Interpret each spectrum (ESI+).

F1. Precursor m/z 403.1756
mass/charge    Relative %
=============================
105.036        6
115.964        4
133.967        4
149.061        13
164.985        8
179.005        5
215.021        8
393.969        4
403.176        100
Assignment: Ion formula probably C20H28NaO7+. A better scan would help confirm this. Retention time: 336 s.

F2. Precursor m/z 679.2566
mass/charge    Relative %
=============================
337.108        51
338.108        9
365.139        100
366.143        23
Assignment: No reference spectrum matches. Candidate ion formulas, none certain: C40H39O10+ (93% of fragment height). Retention time: 330 s.

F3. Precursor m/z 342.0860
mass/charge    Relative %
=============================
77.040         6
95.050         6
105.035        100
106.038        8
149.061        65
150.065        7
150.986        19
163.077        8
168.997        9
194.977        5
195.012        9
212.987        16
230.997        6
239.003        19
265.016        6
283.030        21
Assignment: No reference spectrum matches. Candidate ion formulas, none certain: C13H17N3O6P+ (90% of fragment height). Retention time: 361 s.

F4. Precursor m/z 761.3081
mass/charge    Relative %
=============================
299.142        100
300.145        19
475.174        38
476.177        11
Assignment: Tentatively Bilirubin glucuronide, C=CC1=C(C)C(=Cc2[nH]c(Cc3[nH]c(C=C4NC(=O)C(C)=C4C=C)c(C)c3CCC(=O)O)c(CCC(=O)OC3OC(C(=O)O)C(O)C(O)C3O)c2C)NC1=O or a related isomer (C39H44N4O12, [M+H]+). Estimated probability 0.53. Retention time: 328 s.
Candidates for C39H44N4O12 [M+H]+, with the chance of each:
Bilirubin glucuronide, C=CC1=C(C)C(=Cc2[nH]c(Cc3[nH]c(C=C4NC(=O)C(C)=C4C=C)c(C)c3CCC(=O)O)c(CCC(=O)OC3OC(C(=O)O)C(O)C(O)C3O)c2C)NC1=O (23%)
mono(glucosyluronic acid)bilirubin, C=CC1=C(C)C(=Cc2[nH]c(Cc3[nH]c(C=C4NC(=O)C(C)=C4C=C)c(C)c3CCC(=O)OC3OC(C(=O)O)C(O)C(O)C3O)c(CCC(=O)O)c2C)NC1=O (21%)
C=CC1=C(C)C(=Cc2[nH]c(Cc3[nH]c(C=C4NC(=O)C(C)=C4C=C)c(C)c3CCC(=O)O)c(CCC(=O)OC3C(O)C(O)OC(C(=O)O)C3O)c2C)NC1=O (3%)
C=CC1=C(C)C(=Cc2[nH]c(Cc3[nH]c(C=C4NC(=O)C(C)=C4C=C)c(C)c3CCC(=O)O)c(CCC(=O)OC3C(O)OC(C(=O)O)C(O)C3O)c2C)NC1=O (3%)
something else (50%)

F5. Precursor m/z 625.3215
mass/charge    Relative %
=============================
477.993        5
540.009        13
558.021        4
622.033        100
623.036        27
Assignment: Ion formula probably C30H50NaO12+. A better scan would help confirm this. Some main peaks are unassigned, so the spectrum may be mixed. Retention time: 351 s.

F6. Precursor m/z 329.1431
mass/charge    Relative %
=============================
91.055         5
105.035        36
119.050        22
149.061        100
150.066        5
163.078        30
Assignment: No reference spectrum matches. Candidate ion formulas, none certain: C17H21N4OS+ (94% of fragment height). Retention time: 383 s.

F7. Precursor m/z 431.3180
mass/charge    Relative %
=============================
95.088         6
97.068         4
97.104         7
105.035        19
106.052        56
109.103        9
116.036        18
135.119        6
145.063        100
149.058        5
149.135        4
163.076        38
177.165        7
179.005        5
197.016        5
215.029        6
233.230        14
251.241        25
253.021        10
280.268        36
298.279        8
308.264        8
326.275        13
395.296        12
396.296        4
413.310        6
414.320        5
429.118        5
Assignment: Likely formula C22H42N2O6 ([M+H]+, ion C22H43N2O6+). Retention time: 395 s.

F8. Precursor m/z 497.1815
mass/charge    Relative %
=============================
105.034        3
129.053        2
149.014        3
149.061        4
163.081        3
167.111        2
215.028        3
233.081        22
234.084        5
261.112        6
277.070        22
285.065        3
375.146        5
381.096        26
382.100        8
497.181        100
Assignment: Likely formula C25H30O9 ([M+Na]+, ion C25H30NaO9+). A better scan would help confirm this. Estimated probability 0.85. Retention time: 342 s.
Peak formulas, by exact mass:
105.034 C7H5O+
129.053 C4H10NaO3+
149.061 C9H9O2+
381.096 C19H18NaO7+
497.181 C25H30NaO9+ precursor

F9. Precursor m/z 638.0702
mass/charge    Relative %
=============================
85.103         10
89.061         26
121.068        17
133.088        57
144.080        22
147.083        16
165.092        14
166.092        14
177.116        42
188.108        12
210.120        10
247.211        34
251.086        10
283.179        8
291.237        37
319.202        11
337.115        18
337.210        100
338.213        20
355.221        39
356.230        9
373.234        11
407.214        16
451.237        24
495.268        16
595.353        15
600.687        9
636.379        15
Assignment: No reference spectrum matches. No formula scored well. Fragments with one fitting formula: 89.061 C4H9O2+, 85.103 C6H13+. Commonly read as 89.061 (polyethylene glycol unit), though other structures fit. Retention time: 414 s.

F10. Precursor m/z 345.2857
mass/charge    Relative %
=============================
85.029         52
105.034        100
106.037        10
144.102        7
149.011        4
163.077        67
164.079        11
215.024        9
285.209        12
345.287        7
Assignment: Ion formula probably C19H38NO4+. The selected precursor is its M+1 isotope peak. Estimated probability 0.59. Retention time: 343 s.

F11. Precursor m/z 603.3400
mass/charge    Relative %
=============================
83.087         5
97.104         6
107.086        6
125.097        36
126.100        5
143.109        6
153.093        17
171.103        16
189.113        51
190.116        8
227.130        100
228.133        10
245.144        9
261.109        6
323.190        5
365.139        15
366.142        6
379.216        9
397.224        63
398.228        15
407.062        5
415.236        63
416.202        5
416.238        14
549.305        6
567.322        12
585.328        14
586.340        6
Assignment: Ion formula probably C30H51O12+. Retention time: 350 s.
Peak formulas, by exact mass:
83.087 C6H11+
107.086 C8H11+
125.097 C8H13O+
153.093 C9H13O2+
171.103 C9H15O3+
189.113 C9H17O4+
227.130 C12H19O4+
261.109 C15H17O4+
379.216 C21H31O6+
397.224 C21H33O7+
415.236 C21H35O8+
549.305 C30H45O9+ (loss of 3 H2O)
567.322 C30H47O10+ (loss of 2 H2O)
585.328 C30H49O11+ (loss of H2O)

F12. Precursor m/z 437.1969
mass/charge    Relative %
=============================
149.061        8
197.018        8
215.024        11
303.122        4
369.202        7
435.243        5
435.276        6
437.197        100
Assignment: Ion formula probably C24H30NaO6+. A better scan would help confirm this. Retention time: 349 s.

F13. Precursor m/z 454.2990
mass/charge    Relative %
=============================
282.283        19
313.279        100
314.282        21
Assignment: Composition C21H45NO7P+; not identified further. Some main peaks are unassigned, so the spectrum may be mixed. Retention time: 388 s.

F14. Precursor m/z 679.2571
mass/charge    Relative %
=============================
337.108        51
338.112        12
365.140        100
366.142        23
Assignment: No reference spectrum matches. Candidate ion formulas, none certain: C33H43O15+ (95% of fragment height); C40H39O10+ (95% of fragment height). Retention time: 368 s.

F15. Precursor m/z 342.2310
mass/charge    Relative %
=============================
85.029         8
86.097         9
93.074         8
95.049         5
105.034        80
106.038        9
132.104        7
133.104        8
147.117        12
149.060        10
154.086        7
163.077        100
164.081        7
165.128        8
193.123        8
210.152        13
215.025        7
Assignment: Likely formula C18H28O5 ([M+NH4]+, ion C18H32NO5+). A better scan would help confirm this. Estimated probability 0.78. Retention time: 346 s.
Peak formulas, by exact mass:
85.029 C4H5O2+
95.049 C6H7O+
105.034 C7H5O+
147.117 C11H15+
149.060 C9H9O2+
154.086 C8H12NO2+
163.077 C10H11O2+
165.128 C11H17O+
193.123 C12H17O2+
Candidates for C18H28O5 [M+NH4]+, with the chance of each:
2-[2-(2-ethoxypropoxy)propoxy]propyl benzoate, CCOC(C)COC(C)COC(C)COC(=O)c1ccccc1 (17%)
CC(C)OCC(C)OCCOCC(C)OC(=O)c1ccccc1 (4%)
something else (79%)

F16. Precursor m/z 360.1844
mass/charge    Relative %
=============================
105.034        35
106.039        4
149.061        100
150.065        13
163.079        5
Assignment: Ion formula probably C20H26NO5+. Estimated probability 0.53. Retention time: 363 s.
Peak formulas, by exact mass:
105.034 C7H5O+
149.061 C9H9O2+

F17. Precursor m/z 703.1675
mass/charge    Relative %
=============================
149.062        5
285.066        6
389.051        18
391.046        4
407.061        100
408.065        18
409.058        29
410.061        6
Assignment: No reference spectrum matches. Candidate ion formulas, none certain: C28H35N2O17S+ (100% of fragment height). Retention time: 364 s.

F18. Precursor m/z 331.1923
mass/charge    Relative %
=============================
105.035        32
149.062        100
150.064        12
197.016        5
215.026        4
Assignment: Ion formula probably C18H28NaO4+. Another ion of the same compound would help confirm this. Some main peaks are unassigned, so the spectrum may be mixed. Retention time: 386 s.

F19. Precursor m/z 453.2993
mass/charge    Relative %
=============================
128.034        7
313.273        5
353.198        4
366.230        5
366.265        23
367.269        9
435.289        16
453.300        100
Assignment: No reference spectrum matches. Candidate ion formulas, none certain: C24H41N2O6+ (100% of fragment height). Losses from the precursor: H2O to 435.289. Retention time: 394 s.

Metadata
Organism: Homo sapiens
MS platform: maXis
Study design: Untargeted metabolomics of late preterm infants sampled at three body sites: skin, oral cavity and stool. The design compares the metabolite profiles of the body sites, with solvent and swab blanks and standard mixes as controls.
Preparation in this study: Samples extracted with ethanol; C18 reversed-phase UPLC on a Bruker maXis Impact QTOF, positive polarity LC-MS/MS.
Material: feces
Clinical group: healthy late preterm infant
Method: C18 RP-UPLC maXis Impact positive mode
Keywords: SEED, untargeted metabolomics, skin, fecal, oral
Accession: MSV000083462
